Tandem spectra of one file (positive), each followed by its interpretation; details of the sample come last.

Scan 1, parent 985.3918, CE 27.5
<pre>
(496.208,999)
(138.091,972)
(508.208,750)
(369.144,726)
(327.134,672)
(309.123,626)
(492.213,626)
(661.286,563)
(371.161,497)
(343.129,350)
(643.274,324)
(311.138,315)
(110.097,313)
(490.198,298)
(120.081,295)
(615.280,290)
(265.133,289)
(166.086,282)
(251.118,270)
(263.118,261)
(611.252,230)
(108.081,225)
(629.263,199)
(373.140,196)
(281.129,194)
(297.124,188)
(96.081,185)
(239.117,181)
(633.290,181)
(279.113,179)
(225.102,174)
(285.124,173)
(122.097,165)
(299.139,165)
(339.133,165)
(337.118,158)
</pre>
Neutral losses: C12H20O10 to 661.286. By mass alone: 138.091 C8H12NO+, 122.097 C8H12N+, 120.081 C8H10N+, 110.097 C7H12N+, 108.081 C7H10N+, 96.081 C6H10N+. Commonly read as 120.081 (phenylalanine immonium), though other structures fit. No confident formula. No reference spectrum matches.

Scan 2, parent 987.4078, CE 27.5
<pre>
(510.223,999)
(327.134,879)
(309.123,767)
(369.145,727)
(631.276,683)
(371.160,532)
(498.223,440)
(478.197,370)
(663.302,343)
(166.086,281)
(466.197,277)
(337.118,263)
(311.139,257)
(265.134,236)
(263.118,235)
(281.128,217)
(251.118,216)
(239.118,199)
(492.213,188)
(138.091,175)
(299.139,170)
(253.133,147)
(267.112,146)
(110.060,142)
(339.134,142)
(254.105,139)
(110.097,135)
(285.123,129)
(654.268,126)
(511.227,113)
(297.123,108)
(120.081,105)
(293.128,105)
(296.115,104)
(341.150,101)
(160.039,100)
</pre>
Neutral losses: C12H20O10 to 663.302. By mass alone: 138.091 C8H12NO+, 120.081 C8H10N+, 110.097 C7H12N+, 110.060 C6H8NO+. No confident formula. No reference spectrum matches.

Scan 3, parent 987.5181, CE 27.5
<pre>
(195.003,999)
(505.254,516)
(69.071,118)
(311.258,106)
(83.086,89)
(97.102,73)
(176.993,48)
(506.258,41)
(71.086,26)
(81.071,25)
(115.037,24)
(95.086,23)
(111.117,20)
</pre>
Tentative composition C44H86NaO18P2+. Class: Glycerophospholipids.
Peak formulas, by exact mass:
69.071 C5H9+
83.086 C6H11+
97.102 C7H13+
176.993 C3H7NaO5P+
195.003 C3H9NaO6P+
311.258 C19H35O3+

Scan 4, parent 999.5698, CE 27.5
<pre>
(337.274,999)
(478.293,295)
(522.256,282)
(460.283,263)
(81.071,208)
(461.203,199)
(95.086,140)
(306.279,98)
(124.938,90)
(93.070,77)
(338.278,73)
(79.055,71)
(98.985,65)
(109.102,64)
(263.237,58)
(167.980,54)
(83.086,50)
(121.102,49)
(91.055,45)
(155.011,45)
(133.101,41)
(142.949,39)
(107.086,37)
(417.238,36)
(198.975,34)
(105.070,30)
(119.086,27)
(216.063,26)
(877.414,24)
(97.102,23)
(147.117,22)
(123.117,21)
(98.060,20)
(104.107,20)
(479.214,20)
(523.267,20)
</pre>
By mass alone: 109.102 C8H13+, 95.086 C7H11+, 93.070 C7H9+. No confident formula. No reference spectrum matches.
